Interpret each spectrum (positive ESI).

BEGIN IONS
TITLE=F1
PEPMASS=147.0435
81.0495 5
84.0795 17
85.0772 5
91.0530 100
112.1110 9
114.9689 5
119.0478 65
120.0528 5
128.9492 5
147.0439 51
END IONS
Mass differences fit CO to 119.0478. Fragments with one fitting formula: 84.0795 C5H10N+. Eluted at 2.2 min.

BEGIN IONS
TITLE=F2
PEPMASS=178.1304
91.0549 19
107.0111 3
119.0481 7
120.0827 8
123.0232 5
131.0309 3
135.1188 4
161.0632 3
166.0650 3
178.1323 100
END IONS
Unassigned. Eluted at 2.3 min.

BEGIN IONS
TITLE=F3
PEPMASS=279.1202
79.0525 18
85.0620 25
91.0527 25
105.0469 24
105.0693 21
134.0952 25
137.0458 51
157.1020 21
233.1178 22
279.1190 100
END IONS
Best ion formula, uncertain: C15H19O5+. This scan alone may not settle the call. Eluted at 2.4 min.

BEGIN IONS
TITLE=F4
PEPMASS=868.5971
86.0960 17 C5H12N+
124.9994 11
184.0728 100
185.0722 5
END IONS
Best ion formula, uncertain: C48H87NO10P+. Another ion of the same compound would help confirm this. Eluted at 5.3 min.

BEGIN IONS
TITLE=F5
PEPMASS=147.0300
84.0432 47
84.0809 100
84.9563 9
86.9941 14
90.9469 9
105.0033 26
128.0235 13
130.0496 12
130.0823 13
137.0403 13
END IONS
Not annotated. Eluted at 0.5 min.

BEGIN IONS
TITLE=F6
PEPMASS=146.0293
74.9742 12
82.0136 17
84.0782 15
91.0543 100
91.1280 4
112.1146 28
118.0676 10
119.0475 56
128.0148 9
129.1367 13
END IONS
Mass differences fit CH2O2 + H2O to 82.0136. Eluted at 2.2 min.

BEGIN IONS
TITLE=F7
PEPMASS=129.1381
84.0796 100 C5H10N+ (loss of C2H7N)
98.0908 12
98.9856 11
100.0244 11
103.0552 12
105.0032 24
106.9654 12
112.1128 84 C7H14N+ (loss of NH3)
123.0098 18
129.1382 16 precursor
END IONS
Ion C7H17N2+, likely [M+H]+ of C7H16N2; structure open. This scan alone may not settle the call. Eluted at 0.9 min.

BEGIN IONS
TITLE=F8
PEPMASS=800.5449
79.0533 2
86.0961 18 C5H12N+
124.9994 17
184.0732 100
185.0784 6
END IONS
Ion C43H79NO10P+, likely [M+H]+ of C43H78NO10P; structure open. Eluted at 4.4 min.

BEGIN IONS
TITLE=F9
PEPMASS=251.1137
84.0795 6 C5H10N+
97.0659 3
110.0344 5 C4H4N3O+
119.0376 7
121.0866 6
136.0606 40
137.0449 100 C5H5N4O+
138.0490 4
162.1291 7
251.1152 19 precursor
END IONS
Ion C11H15N4O3+, likely [M+H]+ of C11H14N4O3; structure open. Eluted at 2.2 min.
Possible structures for C11H14N4O3 [M+H]+ (probability): CC1CC(n2cnc3c(=O)[nH]cnc32)OC1CO: 19% | 9-[(2S,5S)-5-ethyl-4-hydroxyoxolan-2-yl]-1H-purin-6-one, CCC1OC(n2cnc3c(=O)[nH]cnc32)CC1O: 12% | Aristeromycin M, CC1CC(n2cnc3c(=O)[nH]cnc32)C(O)C1O: 9% | CC1CC(CO)OC1n1cnc2c(=O)[nH]cnc21: 9% | O=c1[nH]cnc2c1ncn2C1CC(CO)C1CO: 5% | none of these: 46%

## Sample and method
Species: Mus musculus
Mass spectrometer: maXis
Material: heart tissue
Health: uninfected control
Data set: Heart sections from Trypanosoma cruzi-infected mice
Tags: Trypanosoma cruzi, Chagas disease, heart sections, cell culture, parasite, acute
